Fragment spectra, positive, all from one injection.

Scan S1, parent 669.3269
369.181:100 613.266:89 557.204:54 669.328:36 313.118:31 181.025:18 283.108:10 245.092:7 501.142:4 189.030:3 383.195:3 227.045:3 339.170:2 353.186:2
Losses from the precursor: C4H8 to 613.266. Formula candidates: C34H55O9P2+ 0.16; C41H46N2NaO5+ 0.12. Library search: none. Retention 20.6 min.

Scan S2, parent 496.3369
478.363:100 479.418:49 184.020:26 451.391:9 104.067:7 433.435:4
Tentative composition C24H51NO7P+. A better scan would help confirm this. Some main peaks are unassigned, so the spectrum may be mixed. Retention 20.7 min.

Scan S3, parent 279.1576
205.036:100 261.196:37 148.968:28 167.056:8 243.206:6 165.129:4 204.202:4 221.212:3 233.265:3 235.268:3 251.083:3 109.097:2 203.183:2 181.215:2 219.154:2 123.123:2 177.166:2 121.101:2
Tentative composition C16H23O4+. A better scan would help confirm this. Some main peaks are unassigned, so the spectrum may be mixed. Retention 20.9 min.

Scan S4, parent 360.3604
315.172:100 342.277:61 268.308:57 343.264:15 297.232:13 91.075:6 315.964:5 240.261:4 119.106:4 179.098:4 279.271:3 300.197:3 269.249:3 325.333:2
Tentative composition C25H46N+. A better scan would help confirm this. Retention 21.0 min.

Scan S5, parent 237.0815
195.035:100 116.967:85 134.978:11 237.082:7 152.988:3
Likely calcium adduct ion: CaC8H21O3S+. Retention 21.1 min.

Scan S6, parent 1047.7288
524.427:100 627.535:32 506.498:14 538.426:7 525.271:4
Composition C52H109N2O14P2+; not identified further. A better scan would help confirm this. Some main peaks are unassigned, so the spectrum may be mixed. Retention 21.3 min.

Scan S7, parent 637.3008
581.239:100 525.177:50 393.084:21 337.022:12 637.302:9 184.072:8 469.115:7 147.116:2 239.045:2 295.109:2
[M+H]+ of C33H50O8P2; best candidate, uncertain: CC(C)(C)c1ccc(OP2(=O)OCC3(CO2)COP(=O)(Oc2ccc(C(C)(C)C)cc2C(C)(C)C)OC3)c(C(C)(C)C)c1. A better scan would help confirm this. Retention 21.4 min.
Fragment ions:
  637.302 precursor
  581.239 C29H43O8P2+ (loss of C4H8)
  525.177 C25H35O8P2+
  469.115 C21H27O8P2+
  393.084 C15H23O8P2+
  337.022 C11H15O8P2+
Chance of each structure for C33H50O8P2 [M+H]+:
  CC(C)(C)c1ccc(OP2(=O)OCC3(CO2)COP(=O)(Oc2ccc(C(C)(C)C)cc2C(C)(C)C)OC3)c(C(C)(C)C)c1: 60%
  not listed: 40%

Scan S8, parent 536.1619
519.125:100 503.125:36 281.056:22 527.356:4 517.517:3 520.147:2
Likely siloxane background ion. A better scan would help confirm this. Retention 21.5 min.

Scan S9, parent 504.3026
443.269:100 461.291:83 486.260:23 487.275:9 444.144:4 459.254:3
Composition C23H48NNaO7P+; not identified further. A better scan would help confirm this. Some main peaks are unassigned, so the spectrum may be mixed. Retention 21.5 min.

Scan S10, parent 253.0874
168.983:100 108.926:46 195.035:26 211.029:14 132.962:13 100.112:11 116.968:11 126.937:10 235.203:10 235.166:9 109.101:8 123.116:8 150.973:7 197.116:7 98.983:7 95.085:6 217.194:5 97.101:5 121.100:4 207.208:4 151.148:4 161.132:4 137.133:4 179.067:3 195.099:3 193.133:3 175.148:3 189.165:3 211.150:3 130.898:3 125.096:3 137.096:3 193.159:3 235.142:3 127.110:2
Small ions: 123.116 C9H15+, 109.101 C8H13+, 95.085 C7H11+. Formula: undetermined. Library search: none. Retention 21.7 min.

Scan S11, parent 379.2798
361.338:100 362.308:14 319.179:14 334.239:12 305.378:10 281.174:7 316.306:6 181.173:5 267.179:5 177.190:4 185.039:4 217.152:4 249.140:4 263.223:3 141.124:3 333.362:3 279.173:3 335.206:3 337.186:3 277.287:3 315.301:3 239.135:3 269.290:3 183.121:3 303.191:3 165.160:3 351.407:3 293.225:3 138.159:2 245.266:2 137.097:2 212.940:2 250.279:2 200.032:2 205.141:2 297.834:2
Composition C21H40NaO4+; not identified further. Another ion of the same compound would help confirm this. Some main peaks are unassigned, so the spectrum may be mixed. Retention 22.0 min.

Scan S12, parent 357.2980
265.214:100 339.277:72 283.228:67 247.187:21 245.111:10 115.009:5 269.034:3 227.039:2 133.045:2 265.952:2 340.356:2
Composition C21H41O4+; not identified further. A better scan would help confirm this. Some main peaks are unassigned, so the spectrum may be mixed. Retention 22.0 min.

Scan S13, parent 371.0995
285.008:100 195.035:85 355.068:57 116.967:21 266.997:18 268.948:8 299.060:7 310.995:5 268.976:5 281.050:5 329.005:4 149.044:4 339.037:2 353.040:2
Likely siloxane background ion. Retention 22.2 min.

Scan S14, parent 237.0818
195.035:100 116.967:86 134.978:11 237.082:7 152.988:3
Likely calcium adduct ion: CaC8H21O3S+. Retention 22.3 min.

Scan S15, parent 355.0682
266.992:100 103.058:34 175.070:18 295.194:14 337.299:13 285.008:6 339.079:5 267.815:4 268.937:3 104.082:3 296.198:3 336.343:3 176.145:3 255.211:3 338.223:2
Likely siloxane background ion. A better scan would help confirm this. Retention 22.4 min.

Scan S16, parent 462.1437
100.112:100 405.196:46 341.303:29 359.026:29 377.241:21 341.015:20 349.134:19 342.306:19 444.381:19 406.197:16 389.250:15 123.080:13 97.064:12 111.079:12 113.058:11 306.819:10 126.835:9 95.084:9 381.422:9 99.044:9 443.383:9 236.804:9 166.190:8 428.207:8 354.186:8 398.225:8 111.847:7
Small ions: 123.080 C8H11O+, 100.112 C6H14N+, 99.044 C5H7O2+, 95.084 C7H11+. Formula: undetermined. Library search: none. Retention 22.8 min.

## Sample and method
Organism or sample type: Mus musculus
Mass spectrometer: LTQ Orbitrap Velos Pro
Study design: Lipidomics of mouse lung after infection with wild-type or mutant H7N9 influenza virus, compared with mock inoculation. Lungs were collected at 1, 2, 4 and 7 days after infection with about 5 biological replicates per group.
This injection: time: 1 days; material: lung; method: lipidomics LC-MS/MS positive mode, LTQ Orbitrap Velos Pro
Project: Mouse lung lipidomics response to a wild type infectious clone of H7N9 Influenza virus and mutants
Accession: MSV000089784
